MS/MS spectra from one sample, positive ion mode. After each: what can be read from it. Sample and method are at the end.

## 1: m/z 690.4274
690.4305|1000 (C31H64NO15+ (precursor)),
215.1274|718 (C11H19O4+),
133.0851|180 (C6H13O3+),
673.3903|164,
259.1582|155,
655.3879|139 (C31H59O14+),
89.0598|131 (C4H9O2+),
303.1843|94 (C18H25NO3+•),
216.1304|86,
674.4056|72,
87.0441|44 (C4H7O2+),
391.2346|40,
107.0497|39 (C7H7O+),
479.2822|38,
131.0842|36,
656.3882|34 (C30H58NO14+),
567.3197|32,
125.0976|30
Call: Likely formula C31H60O15 ([M+NH4]+, ion C31H64NO15+). Estimated probability 0.89. RT 3.9 min.
Candidates for C31H60O15 [M+NH4]+, with the chance of each: O=C(O)CCCCCCCC(=O)OCCOCCOCCOCCOCCOCCOCCOCCOCCOCCOCCO (in silico) 19% | not listed 81%

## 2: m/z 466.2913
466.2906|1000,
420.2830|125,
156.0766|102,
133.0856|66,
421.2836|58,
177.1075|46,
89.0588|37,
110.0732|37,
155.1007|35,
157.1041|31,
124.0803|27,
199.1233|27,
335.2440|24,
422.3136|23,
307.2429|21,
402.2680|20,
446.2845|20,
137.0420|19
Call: Tentative composition C27H41NNaO4+. Another ion of the same compound would help confirm this. RT 3.9 min.

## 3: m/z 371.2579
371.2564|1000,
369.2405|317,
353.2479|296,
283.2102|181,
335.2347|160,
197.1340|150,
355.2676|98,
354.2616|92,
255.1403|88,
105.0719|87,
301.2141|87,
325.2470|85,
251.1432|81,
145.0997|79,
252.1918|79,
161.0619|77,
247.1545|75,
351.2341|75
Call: The ion is C24H35O3+. Possibly formed in the source. RT 4.1 min.

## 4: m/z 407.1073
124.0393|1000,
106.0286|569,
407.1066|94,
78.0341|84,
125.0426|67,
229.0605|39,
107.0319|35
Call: Low-mass fragments fit 124.0393 C6H6NO2+, 78.0341 C5H4N+. No formula scored well. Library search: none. RT 4.2 min.

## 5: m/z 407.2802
353.2471|1000 (C24H33O2+),
389.2676|778 (C24H37O4+),
213.1638|336 (C16H21+),
371.2548|331,
390.2713|224,
307.2405|176 (C23H31+),
407.2746|173 (C24H39O5+ (precursor)),
145.1035|171,
197.1322|171 (C15H17+),
354.2532|167,
325.2493|166,
372.2573|153,
335.2380|118 (C24H31O+),
85.0636|109,
243.1349|100,
231.1713|76,
133.1039|75,
199.1515|72
Call: The ion is C24H39O5+. A better scan would help confirm this. Estimated probability 0.97. RT 3.9 min.
Candidates for C24H38O5 [M+H]+, with the chance of each: 3-alpha-7-beta-12-keto, CC(CCC(=O)O)C1CCC2C3C(O)CC4CC(O)CCC4(C)C3CC(=O)C12C 10% | 3alpha,12beta-Dihydroxy-11-oxo-5beta-cholan-24-oic Acid, CC(CCC(=O)O)C1CCC2C3CCC4CC(O)CCC4(C)C3C(=O)C(O)C12C 6% | CC1CC(=O)C(C)(CCC(=O)O)C2CCC3(C)C(C(C)CCC(=O)O)CCC3C12 4% | 7-Ketodeoxycholic acid, CC(CCC(=O)O)C1CCC2C3C(=O)CC4CC(O)CCC4(C)C3CC(O)C12C 4% | not listed 76%

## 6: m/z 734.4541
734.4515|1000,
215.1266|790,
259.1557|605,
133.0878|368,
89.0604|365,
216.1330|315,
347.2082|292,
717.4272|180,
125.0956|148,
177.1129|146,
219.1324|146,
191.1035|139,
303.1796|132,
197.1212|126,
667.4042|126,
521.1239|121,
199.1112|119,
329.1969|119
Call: The ion is C33H68NO16+. A better scan would help confirm this. RT 4.0 min.

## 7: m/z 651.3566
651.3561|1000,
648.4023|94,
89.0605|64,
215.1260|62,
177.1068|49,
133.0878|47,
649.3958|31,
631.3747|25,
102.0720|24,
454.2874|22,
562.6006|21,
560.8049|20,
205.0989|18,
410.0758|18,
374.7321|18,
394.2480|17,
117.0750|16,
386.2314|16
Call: The ion is C29H56NaO14+. Another ion of the same compound would help confirm this. RT 3.9 min.

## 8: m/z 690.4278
690.4303|1000 (C31H64NO15+ (precursor)),
215.1275|746 (C11H19O4+),
673.3978|137 (C31H61O15+),
259.1512|135,
89.0601|106 (C4H9O2+),
216.1293|101,
655.3875|99 (C31H59O14+),
347.2078|82 (C17H31O7+),
303.1786|65,
87.0426|59,
285.1731|47,
241.1454|44,
477.4045|37,
260.1548|36,
131.0807|34,
497.0505|34,
177.1144|33,
221.1257|32
Call: Likely formula C31H60O15 ([M+NH4]+, ion C31H64NO15+). Estimated probability 0.89. RT 3.9 min.
Candidates for C31H60O15 [M+NH4]+, with the chance of each: O=C(O)CCCCCCCC(=O)OCCOCCOCCOCCOCCOCCOCCOCCOCCOCCOCCO (in silico) 19% | not listed 81%

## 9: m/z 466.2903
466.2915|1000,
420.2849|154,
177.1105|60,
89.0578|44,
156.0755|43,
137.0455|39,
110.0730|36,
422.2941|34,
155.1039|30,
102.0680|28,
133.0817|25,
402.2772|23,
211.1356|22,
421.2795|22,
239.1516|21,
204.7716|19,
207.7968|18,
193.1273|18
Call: Losses from the precursor: CH2O2 to 420.2849. No formula scored well. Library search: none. RT 3.9 min.

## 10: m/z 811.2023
811.2010|1000 (C42H31N6O12+ (precursor)),
106.0287|511 (C6H4NO+ (piece *C(=O)c1cccnc1)),
229.0599|102 (C12H9N2O3+),
124.0387|79 (C6H6NO2+ (piece *OC(=O)c1cccnc1)),
78.0336|61 (C5H4N+ (piece *c1cccnc1)),
107.0323|39,
460.1147|35 (C24H18N3O7+),
689.1780|27,
337.0815|26 (C18H13N2O5+),
688.1619|21,
442.1039|14
Call: Likely inositol hexanicotinate, O=C(OC1C(OC(=O)c2cccnc2)C(OC(=O)c2cccnc2)C(OC(=O)c2cccnc2)C(OC(=O)c2cccnc2)C1OC(=O)c1cccnc1)c1cccnc1 (C42H30N6O12, [M+H]+). Class: Carboxylic acids and derivatives. Estimated probability 0.80. RT 4.2 min.
Candidates for C42H30N6O12 [M+H]+, with the chance of each: inositol hexanicotinate, O=C(OC1C(OC(=O)c2cccnc2)C(OC(=O)c2cccnc2)C(OC(=O)c2cccnc2)C(OC(=O)c2cccnc2)C1OC(=O)c1cccnc1)c1cccnc1 80% | not listed 20%

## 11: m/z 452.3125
452.3117|1000 (C24H42N3O5+ (precursor)),
156.0767|213 (C6H10N3O2+),
110.0717|89 (C5H8N3+),
406.3139|71,
157.0783|28,
433.3658|28,
121.0739|27,
389.1146|26,
424.2885|26,
304.0748|25,
353.1823|22,
358.1744|22,
261.2057|21 (C14H29O4+),
408.3190|21,
132.1021|20 (C6H14NO2+),
235.0553|20,
105.0289|19 (C2H5N2O3+),
125.1005|19
Call: Tentative composition C24H42N3O5+. Estimated probability 0.58. RT 4.1 min.
Candidates for C24H41N3O5 [M+H]+, with the chance of each: O=C(O)CCCCCCCCCCCCCCCCC(=O)NC(Cc1cnc[nH]1)C(=O)O (in silico) 11% | not listed 89%

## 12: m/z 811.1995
811.1997|1000 (C42H31N6O12+ (precursor)),
106.0287|485 (C6H4NO+ (piece *C(=O)c1cccnc1)),
229.0605|78 (C12H9N2O3+),
78.0340|57 (C5H4N+ (piece *c1cccnc1)),
124.0401|53 (C6H6NO2+ (piece *OC(=O)c1cccnc1)),
688.1671|49 (C36H26N5O10+),
107.0308|36,
460.1098|30,
689.1726|19,
185.0720|16,
325.1144|13,
442.1001|12,
230.0642|12
Call: Likely inositol hexanicotinate, O=C(OC1C(OC(=O)c2cccnc2)C(OC(=O)c2cccnc2)C(OC(=O)c2cccnc2)C(OC(=O)c2cccnc2)C1OC(=O)c1cccnc1)c1cccnc1 (C42H30N6O12, [M+H]+). Class: Carboxylic acids and derivatives. Estimated probability 0.81. RT 4.2 min.
Candidates for C42H30N6O12 [M+H]+, with the chance of each: inositol hexanicotinate, O=C(OC1C(OC(=O)c2cccnc2)C(OC(=O)c2cccnc2)C(OC(=O)c2cccnc2)C(OC(=O)c2cccnc2)C1OC(=O)c1cccnc1)c1cccnc1 81% | not listed 19%

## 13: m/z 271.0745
124.0400|1000 (C6H6NO2+),
106.0299|782,
78.0339|412 (C5H4N+),
125.0434|200,
241.1606|111,
235.1742|108,
240.9084|102,
193.0048|92,
201.0968|92,
100.0761|89 (C5H10NO+),
107.0350|89,
173.1160|89,
254.2469|86,
169.0942|83,
157.0748|77,
218.9765|74,
229.0572|74,
135.9713|71
Call: Tentative composition C11H15N2O4S+. Estimated probability 0.55. RT 4.2 min.

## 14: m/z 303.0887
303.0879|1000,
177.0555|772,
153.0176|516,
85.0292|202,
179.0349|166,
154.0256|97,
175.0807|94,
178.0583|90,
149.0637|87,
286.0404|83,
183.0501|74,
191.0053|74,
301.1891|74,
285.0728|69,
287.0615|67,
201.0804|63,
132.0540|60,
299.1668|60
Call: Low-mass fragments fit 85.0292 C4H5O2+. No formula scored well. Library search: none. RT 4.0 min.

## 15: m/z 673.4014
215.1274|1000 (C11H19O4+),
89.0596|284 (C4H9O2+),
303.1833|229,
216.1294|191,
259.1536|184 (C13H23O5+),
598.1309|112,
257.1049|104,
241.1417|95,
347.2361|95 (C25H31O+),
407.2281|95 (C19H35O9+),
197.1181|91 (C11H17O3+),
173.1307|89,
309.2002|89,
198.1188|87,
260.1593|85,
511.1836|85,
210.1525|83,
535.9048|81
Call: Tentative composition C31H61O15+. A better scan would help confirm this. Estimated probability 0.81. RT 3.9 min.
Candidates for C31H60O15 [M+H]+, with the chance of each: C#CCOCCOCCOCCOCCOCCOCCOCCOCCOCCOCCOCCOCCOCCOCCO 10% | not listed 90%

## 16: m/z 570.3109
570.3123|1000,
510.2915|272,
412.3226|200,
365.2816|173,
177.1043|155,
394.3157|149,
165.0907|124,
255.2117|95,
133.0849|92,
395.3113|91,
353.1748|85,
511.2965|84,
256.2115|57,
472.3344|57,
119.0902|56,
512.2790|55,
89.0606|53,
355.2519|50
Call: Tentative composition C29H48NO8S+. A better scan would help confirm this. RT 4.0 min.

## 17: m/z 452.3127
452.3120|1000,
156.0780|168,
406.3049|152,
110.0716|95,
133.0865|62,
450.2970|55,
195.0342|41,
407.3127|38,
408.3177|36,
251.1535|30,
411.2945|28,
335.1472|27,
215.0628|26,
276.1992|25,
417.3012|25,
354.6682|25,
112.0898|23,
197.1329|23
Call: Tentative composition C24H42N3O5+. RT 4.1 min.

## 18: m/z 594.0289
177.1124|1000,
133.0854|985,
89.0601|662,
221.1385|592,
124.0816|385,
199.1234|276,
87.0441|206 (C4H7O2+),
80.0555|200,
155.0981|194,
265.1640|173,
175.0945|161,
146.0981|148 (C7H13FNO+),
102.0682|140,
254.1462|120,
81.0389|115,
113.0593|113 (C6H9O2+),
232.1314|111,
384.1846|109
Call: Tentative composition C25H20BrF3N3O4S+. Another ion of the same compound would help confirm this. Estimated probability 0.56. RT 3.9 min.

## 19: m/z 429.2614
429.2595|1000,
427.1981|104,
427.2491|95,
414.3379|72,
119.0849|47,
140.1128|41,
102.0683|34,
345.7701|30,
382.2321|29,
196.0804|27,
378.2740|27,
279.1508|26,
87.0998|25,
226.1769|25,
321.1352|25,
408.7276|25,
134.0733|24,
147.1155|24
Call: The ion is C24H38NaO5+. Another ion of the same compound would help confirm this. RT 4.1 min.

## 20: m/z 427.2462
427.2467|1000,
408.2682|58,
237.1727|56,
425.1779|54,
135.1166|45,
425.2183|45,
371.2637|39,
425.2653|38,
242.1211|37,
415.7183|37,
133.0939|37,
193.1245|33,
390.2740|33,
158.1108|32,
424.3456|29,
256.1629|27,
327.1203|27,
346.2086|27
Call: Tentative composition C24H36NaO5+. A better scan would help confirm this. RT 4.1 min.

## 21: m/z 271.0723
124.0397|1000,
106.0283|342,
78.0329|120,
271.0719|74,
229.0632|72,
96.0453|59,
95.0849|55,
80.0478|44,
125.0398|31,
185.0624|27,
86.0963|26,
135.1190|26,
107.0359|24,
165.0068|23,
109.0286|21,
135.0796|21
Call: Low-mass fragments fit 124.0397 C6H6NO2+, 95.0849 C7H11+. No formula scored well. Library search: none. RT 4.2 min.

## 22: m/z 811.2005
811.2006|1000 (C42H31N6O12+ (precursor)),
106.0289|500 (C6H4NO+ (piece *C(=O)c1cccnc1)),
78.0341|82 (C5H4N+ (piece *c1cccnc1)),
124.0389|68 (C6H6NO2+ (piece *OC(=O)c1cccnc1)),
163.0600|63 (C6H11O5+),
229.0622|60,
145.0496|45 (C6H9O4+),
319.2290|41,
460.1166|39,
688.1716|39 (C41H26N3O8+),
107.0316|35,
337.0778|23,
325.1115|19,
689.1755|14,
185.0697|14,
127.0388|11,
85.0294|11,
186.0690|11
Call: Likely inositol hexanicotinate, O=C(OC1C(OC(=O)c2cccnc2)C(OC(=O)c2cccnc2)C(OC(=O)c2cccnc2)C(OC(=O)c2cccnc2)C1OC(=O)c1cccnc1)c1cccnc1 (C42H30N6O12, [M+H]+). Class: Carboxylic acids and derivatives. Estimated probability 0.79. RT 4.2 min.
Candidates for C42H30N6O12 [M+H]+, with the chance of each: inositol hexanicotinate, O=C(OC1C(OC(=O)c2cccnc2)C(OC(=O)c2cccnc2)C(OC(=O)c2cccnc2)C(OC(=O)c2cccnc2)C1OC(=O)c1cccnc1)c1cccnc1 79% | not listed 21%

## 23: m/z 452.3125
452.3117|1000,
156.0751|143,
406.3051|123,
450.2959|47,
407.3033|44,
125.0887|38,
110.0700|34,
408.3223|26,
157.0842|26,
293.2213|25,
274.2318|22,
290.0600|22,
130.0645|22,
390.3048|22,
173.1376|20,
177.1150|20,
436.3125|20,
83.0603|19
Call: Tentative composition C27H43NNaO3+. Another ion of the same compound would help confirm this. RT 4.1 min.

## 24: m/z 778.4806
778.4774|1000 (C35H72NO17+ (precursor)),
215.1281|935 (C11H19O4+),
259.1523|159,
133.0854|139 (C6H13O3+),
216.1302|121,
135.0796|99 (C9H11O+),
177.0920|86 (C11H13O2+),
199.1320|84 (C11H19O3+),
81.0338|82 (C5H5O+),
97.0652|75 (C6H9O+),
89.0597|70 (C4H9O2+),
303.1762|70,
93.0707|68 (C7H9+),
776.4998|63,
351.2176|61 (C20H31O5+),
463.2965|58,
748.0721|58,
209.1152|57
Call: Likely formula C35H68O17 ([M+NH4]+, ion C35H72NO17+). A better scan would help confirm this. Estimated probability 0.88. RT 4.0 min.
Candidates for C35H68O17 [M+NH4]+, with the chance of each: O=C(O)CCCCCCCC(=O)OCCOCCOCCOCCOCCOCCOCCOCCOCCOCCOCCOCCOCCO (in silico) 16% | not listed 84%

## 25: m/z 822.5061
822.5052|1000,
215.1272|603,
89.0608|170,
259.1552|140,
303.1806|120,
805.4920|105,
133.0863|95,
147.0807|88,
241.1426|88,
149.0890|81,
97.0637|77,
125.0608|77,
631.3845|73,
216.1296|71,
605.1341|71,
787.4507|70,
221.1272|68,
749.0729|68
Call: The ion is C37H76NO18+. A better scan would help confirm this. RT 4.0 min.

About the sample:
Organism or sample type: Homo sapiens
Instrument: maXis impact HD
Preparation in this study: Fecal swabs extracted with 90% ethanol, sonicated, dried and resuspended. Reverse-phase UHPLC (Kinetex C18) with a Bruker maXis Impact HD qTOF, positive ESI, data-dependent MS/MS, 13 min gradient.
Material: stool (fecal swab)
Method: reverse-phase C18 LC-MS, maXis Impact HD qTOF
Extract: 90% ethanol-water
Data set: American Gut Phase 1 - Metabolomics
